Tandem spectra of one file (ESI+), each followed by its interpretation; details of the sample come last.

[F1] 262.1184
56.0510 ... 10
58.0666 ... 4 = C3H8N+
60.0823 ... 4 = C3H10N+
82.9900 ... 6
83.0500 ... 6 = C5H7O+
83.0611 ... 12 = C4H7N2+
102.0920 ... 11 = C5H12NO+
103.0953 ... 7
104.0501 ... 5 = C7H6N+
117.0105 ... 7
130.0655 ... 5 = C9H8N+
132.0448 ... 7 = C8H6NO+
146.0604 ... 4 = C9H8NO+
158.0604 ... 10 = C10H8NO+
159.0919 ... 5 = C10H11N2+
165.0315 ... 9 = C7H5N2O3+ (C6H11N lost)
183.0421 ... 19
202.0980 ... 4 = C11H12N3O+ from *Nc1c(C)n(C)n(-c2ccccc2)c1=O
204.0658 ... 5 = C11H10NO3+ (C2H6N2 lost)
229.0029 ... 12
230.0928 ... 32 = C12H12N3O2+ (CH4O lost)
262.1188 ... 100 = C13H16N3O3+ precursor
Interpretation: Likely methyl N-(1,5-dimethyl-3-oxo-2-phenylpyrazol-4-yl)carbamate, COC(=O)Nc1c(C)n(C)n(-c2ccccc2)c1=O (C13H15N3O3, [M+H]+). Estimated probability 0.71. Eluted at 1.6 min.
Possible structures for C13H15N3O3 [M+H]+ (probability): methyl N-(1,5-dimethyl-3-oxo-2-phenylpyrazol-4-yl)carbamate, COC(=O)Nc1c(C)n(C)n(-c2ccccc2)c1=O (0.71); none of these (0.29)

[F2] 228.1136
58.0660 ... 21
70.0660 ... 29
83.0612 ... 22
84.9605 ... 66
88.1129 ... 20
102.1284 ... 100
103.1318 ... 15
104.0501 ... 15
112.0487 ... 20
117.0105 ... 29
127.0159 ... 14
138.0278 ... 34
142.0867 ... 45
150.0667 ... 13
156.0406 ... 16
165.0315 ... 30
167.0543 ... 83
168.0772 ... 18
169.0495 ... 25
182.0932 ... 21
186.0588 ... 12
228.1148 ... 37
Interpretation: The ion is C13H14N3O+. Another ion of the same compound would help confirm this. Much of the strong signal is not assigned to this ion. Eluted at 1.6 min.

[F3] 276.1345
56.0504 ... 100 = C3H6N+
57.0538 ... 3
59.0614 ... 4 = C2H7N2+
83.0499 ... 5 = C5H7O+
97.0768 ... 4
113.0005 ... 3
114.0556 ... 3
117.0106 ... 5
146.0606 ... 2
158.0604 ... 4
165.0315 ... 3
173.0714 ... 4
174.0553 ... 4 = C10H8NO2+
199.0512 ... 5 = C11H7N2O2+ (C3H11NO lost)
200.0858 ... 3
201.0662 ... 3
202.0502 ... 3
213.0521 ... 5
231.0760 ... 4
244.1084 ... 5 = C13H14N3O2+ (CH4O lost)
259.0130 ... 4
276.1351 ... 96 = C14H18N3O3+ precursor
Interpretation: C14H18N3O3+; most likely C14H17N3O3 as [M+H]+. No structure assigned. Estimated probability 0.77. Eluted at 1.7 min.

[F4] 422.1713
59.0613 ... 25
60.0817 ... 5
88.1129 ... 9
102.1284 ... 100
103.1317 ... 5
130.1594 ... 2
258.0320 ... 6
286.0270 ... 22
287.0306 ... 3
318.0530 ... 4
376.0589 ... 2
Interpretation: Fragments with one fitting formula: 102.1284 C6H16N+, 88.1129 C5H14N+, 59.0613 C2H7N2+. Formula candidates: C23H24N3O5+, score 0.28. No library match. Eluted at 1.8 min.

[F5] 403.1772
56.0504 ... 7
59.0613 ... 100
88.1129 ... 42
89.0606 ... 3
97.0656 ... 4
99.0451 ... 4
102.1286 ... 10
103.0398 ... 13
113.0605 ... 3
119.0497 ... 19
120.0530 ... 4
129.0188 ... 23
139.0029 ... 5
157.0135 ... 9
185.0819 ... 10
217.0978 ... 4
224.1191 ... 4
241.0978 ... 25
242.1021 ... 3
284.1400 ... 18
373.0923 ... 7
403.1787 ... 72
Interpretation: Fragments with one fitting formula: 103.0398 C4H7O3+, 102.1286 C6H16N+, 88.1129 C5H14N+, 59.0613 C2H7N2+, 56.0504 C3H6N+. Formula candidates: C23H23N4O3+, score 0.30. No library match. Eluted at 1.9 min.

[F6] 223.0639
56.0504 ... 24 = C3H6N+
58.0661 ... 6 = C3H8N+
79.0550 ... 3 = C6H7+
91.0552 ... 3 = C7H7+
92.0269 ... 18 = C3H7ClN+
93.0707 ... 10 = C7H9+
98.9761 ... 36 = C3ClN2+
116.9864 ... 31 = C3H2ClN2O+
117.0229 ... 5 = C4H6ClN2+
119.0499 ... 3 = C8H7O+
121.0656 ... 5 = C8H9O+
134.9969 ... 16
135.0333 ... 6 = C4H8ClN2O+ (C7H4 lost)
140.0024 ... 4 = C7H5ClO+•
149.0236 ... 6
158.0131 ... 7
163.0398 ... 3
164.0707 ... 6
165.0550 ... 8
177.1098 ... 3
188.0947 ... 4 = C11H12N2O+•
223.0638 ... 100 = C11H12ClN2O+ precursor
Interpretation: C11H12ClN2O+; most likely C11H11ClN2O as [M+H]+. No structure assigned. Estimated probability 0.74. Eluted at 1.9 min.
Possible structures for C11H11ClN2O [M+H]+ (probability): 4-chloro-1,5-dimethyl-2-phenylpyrazol-3-one, Cc1c(Cl)c(=O)n(-c2ccccc2)n1C (0.39); none of these (0.61)

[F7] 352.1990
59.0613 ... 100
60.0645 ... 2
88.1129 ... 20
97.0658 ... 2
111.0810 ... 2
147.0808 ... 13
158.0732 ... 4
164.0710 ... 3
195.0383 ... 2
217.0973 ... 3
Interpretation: Fragments with one fitting formula: 88.1129 C5H14N+, 59.0613 C2H7N2+. Formula candidates: C16H26N5O4+, score 0.10. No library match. Eluted at 1.9 min.

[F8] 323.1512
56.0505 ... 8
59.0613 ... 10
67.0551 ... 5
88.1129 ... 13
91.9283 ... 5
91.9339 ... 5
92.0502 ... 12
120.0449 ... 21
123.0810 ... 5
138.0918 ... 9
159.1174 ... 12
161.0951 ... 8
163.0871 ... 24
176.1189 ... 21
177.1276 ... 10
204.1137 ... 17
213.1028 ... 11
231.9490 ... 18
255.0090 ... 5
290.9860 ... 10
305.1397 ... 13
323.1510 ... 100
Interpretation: Fragments with one fitting formula: 159.1174 C12H15+, 92.0502 C6H6N+, 88.1129 C5H14N+, 67.0551 C5H7+, 59.0613 C2H7N2+, 56.0505 C3H6N+. Formula candidates: C18H19N4O2+, score 0.48. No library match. Eluted at 2.0 min.

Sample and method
Sample origin: Homo sapiens
Acquired on: Q-Exactive
Preparation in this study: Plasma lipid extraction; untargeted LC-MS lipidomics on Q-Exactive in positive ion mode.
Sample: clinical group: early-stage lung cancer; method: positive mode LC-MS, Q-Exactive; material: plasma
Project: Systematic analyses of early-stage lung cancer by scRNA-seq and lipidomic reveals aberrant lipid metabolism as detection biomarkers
